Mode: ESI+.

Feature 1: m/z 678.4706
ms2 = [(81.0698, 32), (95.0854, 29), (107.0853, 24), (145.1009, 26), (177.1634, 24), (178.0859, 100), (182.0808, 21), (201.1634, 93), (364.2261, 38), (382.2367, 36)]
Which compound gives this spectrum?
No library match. Formula candidates: C42H64NO6+ (92% of fragment height). Low-mass fragments fit 145.1009 C11H13+, 107.0853 C8H11+, 95.0854 C7H11+, 81.0698 C6H9+. Retention 523 s.

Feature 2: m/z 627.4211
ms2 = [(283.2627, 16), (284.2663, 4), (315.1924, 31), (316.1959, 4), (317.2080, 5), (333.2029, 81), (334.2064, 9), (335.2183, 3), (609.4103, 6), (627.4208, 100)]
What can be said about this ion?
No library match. Formula candidates: C34H63N2O4S2+ (93% of fragment height). Retention 499 s.

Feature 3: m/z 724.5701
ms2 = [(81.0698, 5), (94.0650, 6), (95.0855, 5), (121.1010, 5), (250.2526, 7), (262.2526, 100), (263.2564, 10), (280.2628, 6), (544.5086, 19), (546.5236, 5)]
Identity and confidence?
Probably HexCer 36:3;O2, C42H77NO8, as [M+H]+. (p = 0.72). Retention 601 s.
Peak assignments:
- 81.0698: C6H9+
- 94.0650: C6H8N+
- 95.0855: C7H11+
- 250.2526: C17H32N+
- 262.2526: C18H32N+
- 280.2628: C18H34NO+
- 544.5086: C36H66NO2+
- 546.5236: C36H68NO2+

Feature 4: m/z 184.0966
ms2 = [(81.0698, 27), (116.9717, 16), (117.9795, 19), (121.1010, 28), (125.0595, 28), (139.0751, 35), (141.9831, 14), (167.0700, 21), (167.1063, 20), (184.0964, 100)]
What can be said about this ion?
The ion is C9H14NO3+. Retention 517 s.

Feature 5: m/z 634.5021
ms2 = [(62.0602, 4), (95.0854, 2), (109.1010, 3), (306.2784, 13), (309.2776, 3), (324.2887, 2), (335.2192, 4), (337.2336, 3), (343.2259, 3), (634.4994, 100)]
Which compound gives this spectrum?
Tentative composition C38H68NO6+. (p = 0.57). Retention 508 s.
Peak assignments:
- 62.0602: C2H8NO+
- 95.0854: C7H11+
- 109.1010: C8H13+
- 306.2784: C20H36NO+
- 309.2776: C20H37O2+
- 324.2887: C20H38NO2+
- 343.2259: C22H31O3+
- 634.4994: C38H68NO6+ (precursor)

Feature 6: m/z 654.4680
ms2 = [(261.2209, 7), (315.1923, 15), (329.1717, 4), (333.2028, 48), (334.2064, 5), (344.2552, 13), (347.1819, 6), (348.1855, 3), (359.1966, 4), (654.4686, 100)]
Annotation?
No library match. No confident formula. Retention 512 s.

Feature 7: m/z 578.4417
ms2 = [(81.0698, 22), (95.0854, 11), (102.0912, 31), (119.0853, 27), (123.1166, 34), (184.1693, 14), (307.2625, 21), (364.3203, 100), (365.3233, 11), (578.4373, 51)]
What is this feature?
Tentative composition C34H60NO6+. (p = 0.51). Retention 460 s.
Peak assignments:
- 81.0698: C6H9+
- 95.0854: C7H11+
- 102.0912: C5H12NO+
- 119.0853: C9H11+
- 123.1166: C9H15+
- 184.1693: C11H22NO+
- 307.2625: C20H35O2+
- 364.3203: C23H42NO2+
- 578.4373: C34H60NO6+ (precursor)

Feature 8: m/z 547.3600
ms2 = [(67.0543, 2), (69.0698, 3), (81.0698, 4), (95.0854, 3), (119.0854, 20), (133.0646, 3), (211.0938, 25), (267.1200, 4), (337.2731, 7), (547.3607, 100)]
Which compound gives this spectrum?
Tentative composition C30H52NaO7+. Retention 494 s.
Peak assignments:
- 67.0543: C5H7+
- 69.0698: C5H9+
- 81.0698: C6H9+
- 95.0854: C7H11+
- 119.0854: C9H11+
- 133.0646: C9H9O+
- 211.0938: C9H16NaO4+
- 267.1200: C12H20NaO5+
- 337.2731: C21H37O3+
- 547.3607: C30H52NaO7+ (precursor)

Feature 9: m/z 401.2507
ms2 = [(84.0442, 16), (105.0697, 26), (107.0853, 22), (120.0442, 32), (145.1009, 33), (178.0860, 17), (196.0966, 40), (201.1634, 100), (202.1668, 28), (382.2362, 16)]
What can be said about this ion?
C24H34NO4+; most likely C24H33NO4 as [M+H]+. No structure assigned. The selected precursor is its M+1 isotope peak. (p = 0.79). Retention 515 s.

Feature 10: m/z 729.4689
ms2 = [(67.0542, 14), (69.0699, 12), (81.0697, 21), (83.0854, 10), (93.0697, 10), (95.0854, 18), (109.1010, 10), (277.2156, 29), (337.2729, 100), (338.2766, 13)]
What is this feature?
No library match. Formula candidates: C39H70O10P+ (95% of fragment height); C44H66NaO7+ (95% of fragment height). If right, neutral C39H69O10P, [M+H]+. Under C39H70O10P+: main product ions: 337.2729 C21H37O3+, 277.2156 C18H29O2+, 109.1010 C8H13+, 95.0854 C7H11+, 93.0697 C7H9+, 83.0854 C6H11+, 81.0697 C6H9+, 69.0699 C5H9+, 67.0542 C5H7+. Retention 456 s.

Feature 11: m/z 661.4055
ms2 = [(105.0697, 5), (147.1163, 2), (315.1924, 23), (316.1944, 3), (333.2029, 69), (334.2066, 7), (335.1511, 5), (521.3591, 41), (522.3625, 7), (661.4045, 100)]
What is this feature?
C39H58NaO7+; most likely C39H58O7 as [M+Na]+. No structure assigned. (p = 0.77). Retention 460 s.
Peak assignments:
- 105.0697: C8H9+
- 315.1924: C18H28NaO3+
- 333.2029: C18H30NaO4+
- 521.3591: C32H50NaO4+
- 661.4045: C39H58NaO7+ (precursor)

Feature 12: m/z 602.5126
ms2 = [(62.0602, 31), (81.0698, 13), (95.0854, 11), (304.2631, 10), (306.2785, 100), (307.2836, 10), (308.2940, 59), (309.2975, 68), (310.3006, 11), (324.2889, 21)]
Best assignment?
Tentative composition C38H68NO4+. A better scan would help confirm this. (p = 0.78). Retention 580 s.
Peak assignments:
- 62.0602: C2H8NO+
- 81.0698: C6H9+
- 95.0854: C7H11+
- 304.2631: C20H34NO+
- 306.2785: C20H36NO+
- 308.2940: C20H38NO+
- 324.2889: C20H38NO2+

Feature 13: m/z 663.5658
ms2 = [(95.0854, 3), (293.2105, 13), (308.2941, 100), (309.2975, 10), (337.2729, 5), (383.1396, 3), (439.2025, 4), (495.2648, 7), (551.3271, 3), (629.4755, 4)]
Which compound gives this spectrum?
Tentative composition C40H75N2O5+. Another ion of the same compound would help confirm this. (p = 0.63). Retention 578 s.
Peak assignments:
- 293.2105: C18H29O3+
- 308.2941: C20H38NO+
- 337.2729: C21H37O3+

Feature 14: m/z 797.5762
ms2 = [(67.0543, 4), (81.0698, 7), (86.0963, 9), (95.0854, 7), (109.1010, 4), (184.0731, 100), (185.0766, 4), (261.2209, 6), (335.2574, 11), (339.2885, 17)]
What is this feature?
Tentative composition C42H83N2NaO8P+. Another ion of the same compound would help confirm this. (p = 0.77). Retention 530 s.
Peak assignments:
- 67.0543: C5H7+
- 81.0698: C6H9+
- 86.0963: C5H12N+
- 95.0854: C7H11+
- 109.1010: C8H13+
- 261.2209: C18H29O+

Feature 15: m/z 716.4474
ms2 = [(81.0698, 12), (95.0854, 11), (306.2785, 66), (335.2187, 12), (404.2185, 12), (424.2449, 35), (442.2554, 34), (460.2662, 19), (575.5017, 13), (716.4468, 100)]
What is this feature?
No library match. No confident formula. Low-mass fragments fit 95.0854 C7H11+, 81.0698 C6H9+. Retention 509 s.

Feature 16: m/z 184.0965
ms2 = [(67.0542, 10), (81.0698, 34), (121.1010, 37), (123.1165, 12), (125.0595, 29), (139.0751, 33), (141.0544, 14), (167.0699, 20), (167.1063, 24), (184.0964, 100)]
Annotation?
The ion is C9H14NO3+. (p = 1.00). Retention 453 s.
Peak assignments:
- 67.0542: C5H7+
- 81.0698: C6H9+
- 125.0595: C7H9O2+ loss of C2H5NO
- 139.0751: C8H11O2+ loss of CH3NO
- 141.0544: C7H9O3+ loss of C2H5N
- 167.0699: C9H11O3+ loss of NH3
- 184.0964: C9H14NO3+ (precursor)
Chance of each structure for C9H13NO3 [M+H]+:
- 3-Aipta, CC(=O)C1=C(O)C(C(C)C)NC1=O 17%
- none of these 83%

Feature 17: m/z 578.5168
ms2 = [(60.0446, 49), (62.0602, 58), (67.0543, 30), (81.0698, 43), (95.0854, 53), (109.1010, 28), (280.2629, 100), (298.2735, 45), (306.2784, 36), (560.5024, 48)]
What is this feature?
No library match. No confident formula. Low-mass fragments fit 109.1010 C8H13+, 95.0854 C7H11+, 81.0698 C6H9+, 67.0543 C5H7+, 62.0602 C2H8NO+, 60.0446 C2H6NO+. Retention 583 s.

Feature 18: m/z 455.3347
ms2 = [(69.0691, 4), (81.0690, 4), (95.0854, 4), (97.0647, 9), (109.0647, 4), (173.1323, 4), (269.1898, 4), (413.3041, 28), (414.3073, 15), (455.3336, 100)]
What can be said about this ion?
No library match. No confident formula. Low-mass fragments fit 173.1323 C13H17+, 109.0647 C7H9O+, 97.0647 C6H9O+, 95.0854 C7H11+. Retention 495 s.

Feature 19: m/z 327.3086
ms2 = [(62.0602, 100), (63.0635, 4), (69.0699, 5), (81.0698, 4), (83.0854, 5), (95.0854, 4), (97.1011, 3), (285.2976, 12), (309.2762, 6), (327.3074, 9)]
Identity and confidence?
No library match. No confident formula. Neutral losses: C2H2O to 285.2976. Low-mass fragments fit 69.0699 C5H9+, 62.0602 C2H8NO+. Retention 519 s.

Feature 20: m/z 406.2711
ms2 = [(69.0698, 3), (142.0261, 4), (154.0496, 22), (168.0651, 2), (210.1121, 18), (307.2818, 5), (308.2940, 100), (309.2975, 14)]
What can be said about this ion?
C20H41NO5P+; most likely C20H40NO5P as [M+H]+. No structure assigned. (p = 0.85). Retention 465 s.
Peak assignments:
- 308.2940: C20H38NO+ loss of H3PO4

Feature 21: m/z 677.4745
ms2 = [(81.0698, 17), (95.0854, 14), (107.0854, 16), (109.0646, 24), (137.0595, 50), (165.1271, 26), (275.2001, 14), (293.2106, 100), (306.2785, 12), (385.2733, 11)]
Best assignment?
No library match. No confident formula. Low-mass fragments fit 165.1271 C11H17O+, 137.0595 C8H9O2+, 109.0646 C7H9O+, 107.0854 C8H11+, 95.0854 C7H11+, 81.0698 C6H9+. Retention 503 s.

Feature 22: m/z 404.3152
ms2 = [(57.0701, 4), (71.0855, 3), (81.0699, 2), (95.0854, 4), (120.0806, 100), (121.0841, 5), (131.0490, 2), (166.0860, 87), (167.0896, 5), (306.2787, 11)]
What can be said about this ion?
Likely Phe-C16:0, CCCCCCCCCCCCCCCC(=O)NC(Cc1ccccc1)C(=O)O or a close isomer (C25H41NO3, [M+H]+). Likely class: Carboxylic acids and derivatives. (p = 0.82). Retention 499 s.
Peak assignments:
- 120.0806: C8H10N+
- 166.0860: C9H12NO2+
- 306.2787: C20H36NO+ loss of C5H6O2
Chance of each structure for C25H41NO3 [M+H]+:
- Phe-C16:0, CCCCCCCCCCCCCCCC(=O)NC(Cc1ccccc1)C(=O)O 82%
- none of these 18%

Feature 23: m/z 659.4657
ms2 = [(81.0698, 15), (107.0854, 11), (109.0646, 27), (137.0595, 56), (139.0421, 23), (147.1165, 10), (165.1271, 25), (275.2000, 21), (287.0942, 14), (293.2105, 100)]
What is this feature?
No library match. No confident formula. Low-mass fragments fit 165.1271 C11H17O+, 147.1165 C11H15+, 137.0595 C8H9O2+, 109.0646 C7H9O+, 107.0854 C8H11+, 81.0698 C6H9+. Retention 490 s.

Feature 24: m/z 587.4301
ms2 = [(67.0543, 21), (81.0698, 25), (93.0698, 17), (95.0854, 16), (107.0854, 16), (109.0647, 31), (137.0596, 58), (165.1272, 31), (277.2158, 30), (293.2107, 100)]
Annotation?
Tentative composition C36H59O6+. (p = 0.81). Retention 500 s.
Peak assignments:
- 67.0543: C5H7+
- 81.0698: C6H9+
- 93.0698: C7H9+
- 95.0854: C7H11+
- 107.0854: C8H11+
- 109.0647: C7H9O+
- 137.0596: C8H9O2+
- 165.1272: C11H17O+
- 277.2158: C18H29O2+
- 293.2107: C18H29O3+

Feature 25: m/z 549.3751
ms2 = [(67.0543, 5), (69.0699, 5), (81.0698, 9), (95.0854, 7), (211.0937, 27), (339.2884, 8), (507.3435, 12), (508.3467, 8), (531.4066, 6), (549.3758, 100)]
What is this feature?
Tentative composition C30H54NaO7+. Retention 519 s.
Peak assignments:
- 67.0543: C5H7+
- 69.0699: C5H9+
- 81.0698: C6H9+
- 95.0854: C7H11+
- 211.0937: C9H16NaO4+
- 339.2884: C21H39O3+
- 549.3758: C30H54NaO7+ (precursor)

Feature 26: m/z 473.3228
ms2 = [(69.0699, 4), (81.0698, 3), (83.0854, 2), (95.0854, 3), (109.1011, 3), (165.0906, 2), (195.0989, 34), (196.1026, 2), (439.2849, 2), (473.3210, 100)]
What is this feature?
C27H46NaO5+; most likely C27H46O5 as [M+Na]+. No structure assigned. (p = 0.79). Retention 479 s.
Peak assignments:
- 69.0699: C5H9+
- 81.0698: C6H9+
- 83.0854: C6H11+
- 95.0854: C7H11+
- 109.1011: C8H13+
- 165.0906: C10H13O2+
- 195.0989: C9H16NaO3+
- 473.3210: C27H46NaO5+ (precursor)

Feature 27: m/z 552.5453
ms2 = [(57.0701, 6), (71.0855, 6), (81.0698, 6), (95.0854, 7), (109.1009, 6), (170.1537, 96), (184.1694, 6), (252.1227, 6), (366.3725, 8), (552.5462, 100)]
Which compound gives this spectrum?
C34H70N3O2+; most likely C34H69N3O2 as [M+H]+. No structure assigned. Likely class: Fatty Acyls. (p = 0.76). Retention 550 s.
Peak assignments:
- 57.0701: C4H9+
- 71.0855: C5H11+
- 81.0698: C6H9+
- 95.0854: C7H11+
- 109.1009: C8H13+
- 170.1537: C10H20NO+
- 184.1694: C11H22NO+
- 366.3725: C24H48NO+
- 552.5462: C34H70N3O2+ (precursor)
Chance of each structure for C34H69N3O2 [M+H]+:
- CCCCCCCCCCCCCCCCCCCC(=O)NCCCCNCCCNC(=O)CCCCCC (in silico) 12%
- none of these 88%

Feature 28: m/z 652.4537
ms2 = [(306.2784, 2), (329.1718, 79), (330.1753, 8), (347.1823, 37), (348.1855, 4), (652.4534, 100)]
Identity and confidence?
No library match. Formula candidates: C33H67NO9P+ (88% of fragment height). If right, neutral C33H66NO9P, [M+H]+. Under C33H67NO9P+: fragments: 347.1823 C13H32O8P+, 329.1718 C13H30O7P+. Retention 483 s.

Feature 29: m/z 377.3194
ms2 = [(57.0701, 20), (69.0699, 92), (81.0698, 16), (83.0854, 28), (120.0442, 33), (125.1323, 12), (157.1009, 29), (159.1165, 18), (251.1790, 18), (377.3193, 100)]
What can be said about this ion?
C28H41+; most likely C28H44O2 as [M+H-2H2O]+. No structure assigned. Likely class: Steroids and steroid derivatives. (p = 0.82). Retention 533 s.
Peak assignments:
- 57.0701: C4H9+
- 69.0699: C5H9+
- 81.0698: C6H9+
- 83.0854: C6H11+
- 125.1323: C9H17+
- 157.1009: C12H13+
- 159.1165: C12H15+
- 251.1790: C19H23+
- 377.3193: C28H41+ (precursor)
Chance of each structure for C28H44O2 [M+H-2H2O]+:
- 5,6-Epoxyergosterol, CC(C)C(C)C=CC(C)C1CCC2C3=CC4OC45CC(O)CCC5(C)C3CCC21C 20%
- CC(C)C(C)C=CC(C)C1CCC2C3=CCC4(O)CC(O)CCC4(C)C3=CCC21C (in silico) 4%
- CC(C)C(C)C=CC(C)C1CCC2C3=CC(O)C4=CC(O)CCC4(C)C3CCC21C (in silico) 4%
- none of these 72%

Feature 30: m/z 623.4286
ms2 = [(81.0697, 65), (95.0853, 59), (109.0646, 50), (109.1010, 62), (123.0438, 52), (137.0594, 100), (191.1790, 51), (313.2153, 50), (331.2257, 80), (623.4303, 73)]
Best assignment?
Tentative composition C39H59O6+. (p = 0.63). Retention 509 s.
Peak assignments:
- 81.0697: C6H9+
- 95.0853: C7H11+
- 109.0646: C7H9O+
- 109.1010: C8H13+
- 123.0438: C7H7O2+
- 137.0594: C8H9O2+
- 191.1790: C14H23+
- 313.2153: C21H29O2+
- 331.2257: C21H31O3+
- 623.4303: C39H59O6+ (precursor)

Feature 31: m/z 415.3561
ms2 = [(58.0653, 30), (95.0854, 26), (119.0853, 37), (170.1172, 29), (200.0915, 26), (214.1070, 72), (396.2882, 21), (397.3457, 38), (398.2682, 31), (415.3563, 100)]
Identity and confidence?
C28H47O2+; most likely C28H46O2 as [M+H]+. No structure assigned. A better scan would help confirm this. (p = 0.78). Retention 550 s.
Peak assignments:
- 95.0854: C7H11+
- 119.0853: C9H11+
- 397.3457: C28H45O+ loss of H2O
- 415.3563: C28H47O2+ (precursor)
Chance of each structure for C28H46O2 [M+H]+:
- C=CC(C)(O)CCC(C)C1CCC2C3CC=C4CC(C)(O)CCC4(C)C3CCC12C 7%
- C=C(C)C1CCC2(O)CCC3C(CCC4C3(C)CCC3C(C)(C)C(O)CCC34C)C12 4%
- none of these 89%

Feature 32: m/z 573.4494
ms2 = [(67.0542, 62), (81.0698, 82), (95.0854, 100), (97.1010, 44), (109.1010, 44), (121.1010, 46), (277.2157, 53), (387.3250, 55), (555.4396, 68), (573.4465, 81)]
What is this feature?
The ion is C36H61O5+. A better scan would help confirm this. (p = 0.91). Retention 463 s.
Peak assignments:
- 67.0542: C5H7+
- 81.0698: C6H9+
- 95.0854: C7H11+
- 97.1010: C7H13+
- 109.1010: C8H13+
- 277.2157: C18H29O2+
- 387.3250: C26H43O2+
- 555.4396: C36H59O4+ loss of H2O
- 573.4465: C36H61O5+ (precursor)

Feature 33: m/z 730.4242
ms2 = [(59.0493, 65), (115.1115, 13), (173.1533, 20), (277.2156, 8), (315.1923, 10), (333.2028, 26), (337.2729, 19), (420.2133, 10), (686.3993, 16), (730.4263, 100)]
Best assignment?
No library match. No confident formula. Low-mass fragments fit 173.1533 C10H21O2+, 115.1115 C7H15O+, 59.0493 C3H7O+. Retention 471 s.

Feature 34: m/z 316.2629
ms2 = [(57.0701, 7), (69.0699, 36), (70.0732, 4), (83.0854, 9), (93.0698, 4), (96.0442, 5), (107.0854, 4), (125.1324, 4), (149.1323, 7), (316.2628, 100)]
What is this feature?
Tentative composition C21H34NO+. (p = 0.78). Retention 454 s.
Peak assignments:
- 57.0701: C4H9+
- 69.0699: C5H9+
- 83.0854: C6H11+
- 93.0698: C7H9+
- 96.0442: C5H6NO+
- 107.0854: C8H11+
- 125.1324: C9H17+
- 149.1323: C11H17+
- 316.2628: C21H34NO+ (precursor)

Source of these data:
Organism or sample type: Alternaria
Acquired on: Q Exactive
Study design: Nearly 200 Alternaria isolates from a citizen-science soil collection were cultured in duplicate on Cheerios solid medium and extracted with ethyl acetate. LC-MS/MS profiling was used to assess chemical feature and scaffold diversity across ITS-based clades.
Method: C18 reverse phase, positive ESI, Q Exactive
Time: 3 weeks
Extract: ethyl acetate
Material: fungal culture extract
Project: Chemical and Genetic Fungal Diversity
Tags: LCMS, ALTERNARIA
